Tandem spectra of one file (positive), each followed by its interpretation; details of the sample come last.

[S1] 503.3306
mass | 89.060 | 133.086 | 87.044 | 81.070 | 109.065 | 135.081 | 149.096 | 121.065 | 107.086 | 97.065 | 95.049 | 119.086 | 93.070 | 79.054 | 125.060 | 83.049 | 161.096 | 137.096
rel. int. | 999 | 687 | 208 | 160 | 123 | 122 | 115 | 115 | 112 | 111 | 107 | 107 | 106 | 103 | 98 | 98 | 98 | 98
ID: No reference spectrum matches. No confident formula. Small ions: 149.096 C10H13O+, 137.096 C9H13O+, 135.081 C9H11O+, 133.086 C6H13O3+, 125.060 C7H9O2+, 121.065 C8H9O+, 119.086 C9H11+, 109.065 C7H9O+, 107.086 C8H11+, 97.065 C6H9O+, 95.049 C6H7O+, 93.070 C7H9+, 89.060 C4H9O2+, 87.044 C4H7O2+, 83.049 C5H7O+, 81.070 C6H9+, 79.054 C6H7+. Observed at 6.1 min.

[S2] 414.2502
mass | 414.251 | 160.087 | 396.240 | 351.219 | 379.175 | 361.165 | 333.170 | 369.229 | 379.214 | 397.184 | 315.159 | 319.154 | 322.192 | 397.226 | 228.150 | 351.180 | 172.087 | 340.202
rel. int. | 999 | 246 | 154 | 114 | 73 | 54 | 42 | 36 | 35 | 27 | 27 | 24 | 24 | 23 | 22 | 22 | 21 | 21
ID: Ion formula probably C22H32N5O3+. Observed at 6.1 min.
Peak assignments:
m/z 160.087 C9H10N3+
m/z 172.087 C10H10N3+
m/z 228.150 C14H18N3+
m/z 315.159 C17H21N3O3+•
m/z 322.192 C20H24N3O+ (C2H8N2O2 lost)
m/z 340.202 C20H26N3O2+ (C2H6N2O lost)
m/z 351.219 C21H27N4O+ (CH5NO2 lost)
m/z 369.229 C21H29N4O2+ (CH3NO lost)
m/z 379.214 C22H27N4O2+ (H2O + NH3 lost)
m/z 396.240 C22H30N5O2+ (H2O lost)
m/z 414.251 C22H32N5O3+ precursor

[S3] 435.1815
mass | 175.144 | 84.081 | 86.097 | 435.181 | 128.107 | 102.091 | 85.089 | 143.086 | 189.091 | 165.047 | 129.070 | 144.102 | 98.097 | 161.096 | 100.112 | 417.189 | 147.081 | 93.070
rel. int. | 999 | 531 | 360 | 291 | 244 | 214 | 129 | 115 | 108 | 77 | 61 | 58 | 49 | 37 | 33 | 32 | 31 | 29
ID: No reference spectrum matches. Ranked ion formulas (unconfirmed): C27H23N4O2+ 0.41. Small ions: 144.102 C7H14NO2+, 143.086 C11H11+, 129.070 C10H9+, 128.107 C7H14NO+, 102.091 C5H12NO+, 86.097 C5H12N+, 84.081 C5H10N+. Observed at 6.1 min.

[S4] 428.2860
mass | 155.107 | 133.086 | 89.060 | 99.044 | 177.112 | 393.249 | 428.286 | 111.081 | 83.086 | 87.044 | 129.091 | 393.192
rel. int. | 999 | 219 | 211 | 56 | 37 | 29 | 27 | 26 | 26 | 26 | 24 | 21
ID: C19H42NO9+; most likely C19H38O9 as [M+NH4]+. No structure assigned. Observed at 6.2 min.
Peak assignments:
m/z 89.060 C4H9O2+
m/z 99.044 C5H7O2+
m/z 133.086 C6H13O3+
m/z 155.107 C9H15O2+
m/z 428.286 C19H42NO9+ precursor

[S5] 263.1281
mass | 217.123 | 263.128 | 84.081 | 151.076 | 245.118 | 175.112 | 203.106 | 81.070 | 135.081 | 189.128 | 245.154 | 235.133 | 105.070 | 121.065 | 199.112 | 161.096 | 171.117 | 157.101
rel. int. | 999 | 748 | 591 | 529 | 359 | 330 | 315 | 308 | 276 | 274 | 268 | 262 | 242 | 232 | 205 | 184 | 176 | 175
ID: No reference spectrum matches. No confident formula. Precursor loses H2O to 245.118, CH2O2 to 217.123, C2H4O2 to 203.106, C2H2O3 to 189.128. Small ions: 171.117 C13H15+, 157.101 C12H13+, 135.081 C9H11O+, 121.065 C8H9O+, 105.070 C8H9+, 84.081 C5H10N+, 81.070 C6H9+. Observed at 6.2 min.

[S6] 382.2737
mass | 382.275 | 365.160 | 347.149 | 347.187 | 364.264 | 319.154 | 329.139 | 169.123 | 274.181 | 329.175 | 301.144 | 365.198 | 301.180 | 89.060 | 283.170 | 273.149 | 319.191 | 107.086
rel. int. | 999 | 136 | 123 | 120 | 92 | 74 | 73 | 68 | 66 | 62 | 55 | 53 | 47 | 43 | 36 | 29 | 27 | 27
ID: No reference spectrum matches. No confident formula. Precursor loses H2O to 364.264. Small ions: 169.123 C10H17O2+, 107.086 C8H11+, 89.060 C4H9O2+. Observed at 6.2 min.

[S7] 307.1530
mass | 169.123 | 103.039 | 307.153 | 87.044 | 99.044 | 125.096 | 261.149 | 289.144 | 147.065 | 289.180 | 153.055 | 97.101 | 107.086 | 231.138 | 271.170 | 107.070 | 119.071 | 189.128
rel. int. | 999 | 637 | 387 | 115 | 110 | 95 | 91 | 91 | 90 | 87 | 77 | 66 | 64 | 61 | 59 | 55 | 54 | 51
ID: Ion formula probably C17H23O5+. Possibly formed in the source. Observed at 6.3 min.
Peak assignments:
m/z 87.044 C4H7O2+
m/z 97.101 C7H13+
m/z 99.044 C5H7O2+
m/z 103.039 C4H7O3+
m/z 107.070 C4H11O3+
m/z 107.086 C8H11+
m/z 119.071 C5H11O3+
m/z 125.096 C8H13O+
m/z 147.065 C6H11O4+
m/z 153.055 C8H9O3+
m/z 169.123 C10H17O2+
m/z 189.128 C13H17O+
m/z 231.138 C15H19O2+ (C2H4O3 lost)
m/z 261.149 C16H21O3+ (CH2O2 lost)
m/z 289.144 C17H21O4+ (H2O lost)
m/z 307.153 C17H23O5+ precursor

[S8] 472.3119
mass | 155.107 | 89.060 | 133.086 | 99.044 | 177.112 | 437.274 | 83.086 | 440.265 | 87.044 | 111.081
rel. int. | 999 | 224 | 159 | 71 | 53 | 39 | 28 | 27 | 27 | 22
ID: C21H46NO10+; most likely C21H42O10 as [M+NH4]+. No structure assigned. Observed at 6.3 min.
Peak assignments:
m/z 89.060 C4H9O2+
m/z 99.044 C5H7O2+
m/z 133.086 C6H13O3+
m/z 155.107 C9H15O2+
m/z 177.112 C8H17O4+

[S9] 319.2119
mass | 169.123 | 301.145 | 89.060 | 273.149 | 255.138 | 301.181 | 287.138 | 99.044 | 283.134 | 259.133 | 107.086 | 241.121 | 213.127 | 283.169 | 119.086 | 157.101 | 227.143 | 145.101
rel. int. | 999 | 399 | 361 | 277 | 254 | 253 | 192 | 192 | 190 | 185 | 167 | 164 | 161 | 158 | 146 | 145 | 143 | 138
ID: C16H31O6+; most likely C16H30O6 as [M+H]+. No structure assigned. Observed at 6.3 min.
Peak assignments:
m/z 89.060 C4H9O2+
m/z 99.044 C5H7O2+
m/z 107.086 C8H11+
m/z 119.086 C9H11+
m/z 145.101 C11H13+
m/z 157.101 C12H13+
m/z 169.123 C10H17O2+

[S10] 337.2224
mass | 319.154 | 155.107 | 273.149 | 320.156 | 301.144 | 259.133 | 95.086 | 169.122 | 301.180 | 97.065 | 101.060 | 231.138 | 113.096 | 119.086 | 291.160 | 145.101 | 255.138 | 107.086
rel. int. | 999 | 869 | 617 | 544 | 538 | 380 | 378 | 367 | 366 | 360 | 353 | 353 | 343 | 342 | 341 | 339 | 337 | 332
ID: C16H33O7+; most likely C16H32O7 as [M+H]+. No structure assigned. Observed at 6.3 min.
Peak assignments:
m/z 95.086 C7H11+
m/z 97.065 C6H9O+
m/z 101.060 C5H9O2+
m/z 107.086 C8H11+
m/z 113.096 C7H13O+
m/z 119.086 C9H11+
m/z 145.101 C11H13+
m/z 155.107 C9H15O2+
m/z 169.122 C10H17O2+

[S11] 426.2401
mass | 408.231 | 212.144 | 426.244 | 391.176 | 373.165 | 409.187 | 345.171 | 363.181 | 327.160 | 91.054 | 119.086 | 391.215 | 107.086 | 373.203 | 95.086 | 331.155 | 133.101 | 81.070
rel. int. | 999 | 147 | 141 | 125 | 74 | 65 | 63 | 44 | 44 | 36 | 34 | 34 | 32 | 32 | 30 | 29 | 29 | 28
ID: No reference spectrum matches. Ranked ion formulas (unconfirmed): C22H37NO5P+ 0.75; C27H33NNaO2+ 0.08. The first would be C22H36NO5P as [M+H]+. Assuming C22H37NO5P+: peaks explained: 408.231 C22H35NO4P+, 212.144 C15H18N+. Precursor loses H2O to 408.231. Observed at 6.3 min.

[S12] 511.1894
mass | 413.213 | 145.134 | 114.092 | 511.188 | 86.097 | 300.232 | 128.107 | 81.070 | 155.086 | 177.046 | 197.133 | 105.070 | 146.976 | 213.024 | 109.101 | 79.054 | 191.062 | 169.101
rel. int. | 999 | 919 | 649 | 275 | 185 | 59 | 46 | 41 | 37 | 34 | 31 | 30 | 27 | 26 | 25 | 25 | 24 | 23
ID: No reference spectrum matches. No confident formula. Precursor loses H3PO4 to 413.213. Small ions: 145.134 C7H17N2O+, 114.092 C6H12NO+, 86.097 C5H12N+. Observed at 6.3 min.

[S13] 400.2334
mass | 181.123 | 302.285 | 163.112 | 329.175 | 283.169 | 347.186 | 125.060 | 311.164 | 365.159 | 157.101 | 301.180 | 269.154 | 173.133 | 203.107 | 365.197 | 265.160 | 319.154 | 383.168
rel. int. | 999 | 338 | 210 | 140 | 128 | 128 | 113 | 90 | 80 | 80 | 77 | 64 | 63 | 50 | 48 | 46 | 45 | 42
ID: C20H34NO7+; most likely C20H30O7 as [M+NH4]+. No structure assigned. A better scan would help confirm this. Observed at 6.3 min.
Peak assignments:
m/z 125.060 C7H9O2+
m/z 157.101 C12H13+
m/z 163.112 C11H15O+
m/z 173.133 C13H17+
m/z 181.123 C11H17O2+
m/z 203.107 C13H15O2+
m/z 265.160 C19H21O+
m/z 269.154 C18H21O2+
m/z 283.169 C19H23O2+
m/z 301.180 C19H25O3+ (CH9NO4 lost)
m/z 311.164 C20H23O3+ (H11NO4 lost)
m/z 319.154 C18H23O5+ (C2H11NO2 lost)
m/z 329.175 C20H25O4+ (H9NO3 lost)
m/z 347.186 C20H27O5+ (2 H2O + NH3 lost)
m/z 365.197 C20H29O6+ (H2O + NH3 lost)

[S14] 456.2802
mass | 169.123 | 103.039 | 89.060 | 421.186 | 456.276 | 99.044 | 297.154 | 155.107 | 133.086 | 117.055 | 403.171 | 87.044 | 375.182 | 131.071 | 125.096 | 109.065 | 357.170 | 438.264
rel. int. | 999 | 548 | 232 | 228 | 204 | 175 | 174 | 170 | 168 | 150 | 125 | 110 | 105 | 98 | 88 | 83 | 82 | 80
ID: C20H42NO10+; most likely C20H38O10 as [M+NH4]+. No structure assigned. Observed at 6.4 min.
Peak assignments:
m/z 87.044 C4H7O2+
m/z 89.060 C4H9O2+
m/z 99.044 C5H7O2+
m/z 103.039 C4H7O3+
m/z 109.065 C7H9O+
m/z 117.055 C5H9O3+
m/z 125.096 C8H13O+
m/z 131.071 C6H11O3+
m/z 133.086 C6H13O3+
m/z 155.107 C9H15O2+
m/z 169.123 C10H17O2+
m/z 297.154 C12H25O8+
m/z 456.276 C20H42NO10+ precursor

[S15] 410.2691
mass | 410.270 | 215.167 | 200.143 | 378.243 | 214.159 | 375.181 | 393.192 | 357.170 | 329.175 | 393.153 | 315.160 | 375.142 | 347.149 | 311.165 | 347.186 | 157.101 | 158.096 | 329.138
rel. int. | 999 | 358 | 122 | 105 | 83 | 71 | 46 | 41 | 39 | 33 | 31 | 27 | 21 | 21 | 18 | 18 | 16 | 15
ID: Tentatively COC(=O)C=C1CCC2C3CC=C4C=C(N5CCCC5)CCC4(C)C3C(=O)CC12C or a related isomer (C26H35NO3, [M+H]+). Observed at 6.4 min.
Peak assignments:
m/z 157.101 C12H13+
m/z 158.096 C11H12N+
m/z 200.143 C14H18N+
m/z 214.159 C15H20N+
m/z 215.167 C15H21N+•
m/z 311.165 C20H23O3+ (C6H13N lost)
m/z 378.243 C25H32NO2+ (CH4O lost)
m/z 410.270 C26H36NO3+ precursor
Possible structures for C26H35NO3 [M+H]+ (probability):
COC(=O)C=C1CCC2C3CC=C4C=C(N5CCCC5)CCC4(C)C3C(=O)CC12C, p=16%
other, p=84%

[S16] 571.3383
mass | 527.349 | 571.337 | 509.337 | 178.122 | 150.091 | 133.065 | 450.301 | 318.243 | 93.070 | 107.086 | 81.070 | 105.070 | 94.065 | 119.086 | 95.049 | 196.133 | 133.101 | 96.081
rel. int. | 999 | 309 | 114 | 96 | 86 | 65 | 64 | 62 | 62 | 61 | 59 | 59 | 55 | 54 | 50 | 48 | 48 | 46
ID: C32H47N2O7+; most likely C32H46N2O7 as [M+H]+. No structure assigned. Observed at 6.4 min.
Peak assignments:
m/z 81.070 C6H9+
m/z 93.070 C7H9+
m/z 94.065 C6H8N+
m/z 95.049 C6H7O+
m/z 96.081 C6H10N+
m/z 105.070 C8H9+
m/z 107.086 C8H11+
m/z 119.086 C9H11+
m/z 133.065 C9H9O+
m/z 133.101 C10H13+
m/z 150.091 C9H12NO+
m/z 178.122 C11H16NO+
m/z 196.133 C11H18NO2+
m/z 318.243 C20H32NO2+
m/z 450.301 C29H40NO3+
m/z 509.337 C31H45N2O4+ (CH2O3 lost)
m/z 527.349 C31H47N2O5+ (CO2 lost)
m/z 571.337 C32H47N2O7+ precursor

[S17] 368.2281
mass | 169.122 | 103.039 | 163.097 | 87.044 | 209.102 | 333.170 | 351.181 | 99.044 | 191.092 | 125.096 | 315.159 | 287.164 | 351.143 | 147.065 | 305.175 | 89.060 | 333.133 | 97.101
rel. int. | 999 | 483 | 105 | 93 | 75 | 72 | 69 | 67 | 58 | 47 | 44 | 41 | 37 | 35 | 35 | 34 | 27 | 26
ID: C16H34NO8+; most likely C16H30O8 as [M+NH4]+. No structure assigned. Observed at 6.4 min.
Peak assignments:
m/z 87.044 C4H7O2+
m/z 99.044 C5H7O2+
m/z 103.039 C4H7O3+
m/z 125.096 C8H13O+
m/z 163.097 C7H15O4+
m/z 169.122 C10H17O2+
m/z 191.092 C8H15O5+
m/z 209.102 C8H17O6+

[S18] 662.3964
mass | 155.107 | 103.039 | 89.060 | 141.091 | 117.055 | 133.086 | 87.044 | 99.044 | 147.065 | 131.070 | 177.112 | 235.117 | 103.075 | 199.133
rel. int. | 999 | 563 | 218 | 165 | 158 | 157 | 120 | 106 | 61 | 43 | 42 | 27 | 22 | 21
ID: C29H60NO15+; most likely C29H56O15 as [M+NH4]+. No structure assigned. A better scan would help confirm this. Observed at 6.4 min.
Peak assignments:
m/z 87.044 C4H7O2+
m/z 89.060 C4H9O2+
m/z 99.044 C5H7O2+
m/z 103.039 C4H7O3+
m/z 117.055 C5H9O3+
m/z 131.070 C6H11O3+
m/z 133.086 C6H13O3+
m/z 141.091 C8H13O2+
m/z 147.065 C6H11O4+
m/z 155.107 C9H15O2+
m/z 177.112 C8H17O4+
Possible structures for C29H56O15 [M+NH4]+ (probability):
COC(=O)COCCOCCOCCOCCOCCOCCOCCOCCOCCOCCOCC(=O)OC(C)(C)C, p=16%
CC(C)(C)OC(=O)COCCOCCOCCOCCOCCOCCOCCOCCOCCOCCOCCC(=O)O, p=4%
C=COCCOCCOCCOCCOCCOCCOCCOCCOCCOCCOCCOCCOCC(=O)OC, p=3%
other, p=77%

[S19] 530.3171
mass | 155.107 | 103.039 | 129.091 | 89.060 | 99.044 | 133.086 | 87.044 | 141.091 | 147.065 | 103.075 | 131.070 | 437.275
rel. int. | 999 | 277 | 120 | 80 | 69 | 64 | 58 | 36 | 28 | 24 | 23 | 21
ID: C23H48NO12+; most likely C23H44O12 as [M+NH4]+. No structure assigned. Observed at 6.5 min.
Peak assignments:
m/z 87.044 C4H7O2+
m/z 89.060 C4H9O2+
m/z 99.044 C5H7O2+
m/z 103.039 C4H7O3+
m/z 129.091 C7H13O2+
m/z 133.086 C6H13O3+
m/z 155.107 C9H15O2+

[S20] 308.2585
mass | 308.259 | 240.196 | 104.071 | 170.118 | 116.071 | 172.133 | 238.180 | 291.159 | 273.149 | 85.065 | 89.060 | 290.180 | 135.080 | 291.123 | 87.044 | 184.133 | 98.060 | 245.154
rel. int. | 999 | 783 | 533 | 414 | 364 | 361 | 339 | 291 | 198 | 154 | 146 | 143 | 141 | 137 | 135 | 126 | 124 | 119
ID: Ion formula probably C19H34NO2+. Observed at 6.6 min.
Peak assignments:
m/z 85.065 C5H9O+
m/z 87.044 C4H7O2+
m/z 98.060 C5H8NO+
m/z 104.071 C4H10NO2+
m/z 116.071 C5H10NO2+
m/z 135.080 C9H11O+
m/z 170.118 C9H16NO2+
m/z 172.133 C9H18NO2+
m/z 184.133 C10H18NO2+
m/z 238.180 C14H24NO2+ (C5H10 lost)
m/z 240.196 C14H26NO2+ (C5H8 lost)
m/z 308.259 C19H34NO2+ precursor

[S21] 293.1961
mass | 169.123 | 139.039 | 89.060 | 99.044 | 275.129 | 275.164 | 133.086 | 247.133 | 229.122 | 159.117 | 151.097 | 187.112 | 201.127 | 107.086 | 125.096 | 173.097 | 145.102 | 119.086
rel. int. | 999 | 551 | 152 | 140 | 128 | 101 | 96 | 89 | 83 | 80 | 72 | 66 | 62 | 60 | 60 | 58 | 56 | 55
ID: C14H29O6+; most likely C14H28O6 as [M+H]+. No structure assigned. Some main peaks are unassigned, so the spectrum may be mixed. Observed at 6.6 min.

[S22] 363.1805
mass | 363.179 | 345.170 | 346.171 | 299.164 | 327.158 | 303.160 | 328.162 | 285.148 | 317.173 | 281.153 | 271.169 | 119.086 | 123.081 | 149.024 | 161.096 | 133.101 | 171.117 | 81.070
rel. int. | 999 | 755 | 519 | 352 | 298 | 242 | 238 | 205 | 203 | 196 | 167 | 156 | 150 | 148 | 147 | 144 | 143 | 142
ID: C20H27O6+; most likely C20H26O6 as [M+H]+. No structure assigned. Observed at 6.7 min.
Peak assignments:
m/z 81.070 C6H9+
m/z 119.086 C9H11+
m/z 123.081 C8H11O+
m/z 133.101 C10H13+
m/z 149.024 C8H5O3+
m/z 161.096 C11H13O+
m/z 171.117 C13H15+
m/z 271.169 C18H23O2+ (C2H4O4 lost)
m/z 299.164 C19H23O3+ (CH2O2 + H2O lost)
m/z 303.160 C18H23O4+ (C2H4O2 lost)
m/z 345.170 C20H25O5+ (H2O lost)
m/z 363.179 C20H27O6+ precursor

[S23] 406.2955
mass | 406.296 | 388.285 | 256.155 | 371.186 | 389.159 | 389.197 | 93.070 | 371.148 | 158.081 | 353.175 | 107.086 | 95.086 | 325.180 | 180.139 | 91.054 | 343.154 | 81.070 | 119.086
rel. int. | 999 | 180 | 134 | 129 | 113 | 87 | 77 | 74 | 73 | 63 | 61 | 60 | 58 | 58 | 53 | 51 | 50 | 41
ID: C24H40NO4+; most likely C24H39NO4 as [M+H]+. No structure assigned. Observed at 6.7 min.
Peak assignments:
m/z 81.070 C6H9+
m/z 91.054 C7H7+
m/z 93.070 C7H9+
m/z 95.086 C7H11+
m/z 107.086 C8H11+
m/z 119.086 C9H11+
m/z 158.081 C7H12NO3+
m/z 180.139 C11H18NO+
m/z 256.155 C13H22NO4+
m/z 388.285 C24H38NO3+ (H2O lost)
m/z 406.296 C24H40NO4+ precursor

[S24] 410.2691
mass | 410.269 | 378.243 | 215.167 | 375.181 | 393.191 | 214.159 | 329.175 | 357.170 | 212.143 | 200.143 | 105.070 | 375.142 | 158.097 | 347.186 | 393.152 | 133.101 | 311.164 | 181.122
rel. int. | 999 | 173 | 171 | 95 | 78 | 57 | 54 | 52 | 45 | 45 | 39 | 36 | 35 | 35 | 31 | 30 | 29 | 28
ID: Tentatively COC(=O)C=C1CCC2C3CC=C4C=C(N5CCCC5)CCC4(C)C3C(=O)CC12C or a related isomer (C26H35NO3, [M+H]+). Observed at 6.8 min.
Peak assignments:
m/z 105.070 C8H9+
m/z 133.101 C10H13+
m/z 158.097 C11H12N+
m/z 181.122 C11H17O2+
m/z 200.143 C14H18N+
m/z 212.143 C15H18N+
m/z 214.159 C15H20N+
m/z 215.167 C15H21N+•
m/z 311.164 C20H23O3+ (C6H13N lost)
m/z 378.243 C25H32NO2+ (CH4O lost)
m/z 410.269 C26H36NO3+ precursor
Possible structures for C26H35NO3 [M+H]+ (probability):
COC(=O)C=C1CCC2C3CC=C4C=C(N5CCCC5)CCC4(C)C3C(=O)CC12C, p=16%
other, p=84%

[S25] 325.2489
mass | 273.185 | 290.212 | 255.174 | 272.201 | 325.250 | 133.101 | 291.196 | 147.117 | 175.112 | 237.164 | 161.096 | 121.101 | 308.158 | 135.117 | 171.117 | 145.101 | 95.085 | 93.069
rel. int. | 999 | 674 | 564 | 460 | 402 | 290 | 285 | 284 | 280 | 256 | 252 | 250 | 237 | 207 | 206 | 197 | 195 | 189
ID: Ion formula probably C18H33N2O3+. The call may need more than this one scan. Observed at 6.8 min.
Peak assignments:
m/z 133.101 C10H13+
m/z 135.117 C10H15+
m/z 145.101 C11H13+
m/z 147.117 C11H15+
m/z 161.096 C11H13O+
m/z 171.117 C13H15+
m/z 175.112 C12H15O+
m/z 272.201 C18H26NO+ (2 H2O + NH3 lost)
m/z 290.212 C18H28NO2+ (H2O + NH3 lost)
m/z 325.250 C18H33N2O3+ precursor

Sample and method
Source given for the study: Ocean Environmental Samples
Mass spectrometer: Q Exactive
Method: Q Exactive
Project: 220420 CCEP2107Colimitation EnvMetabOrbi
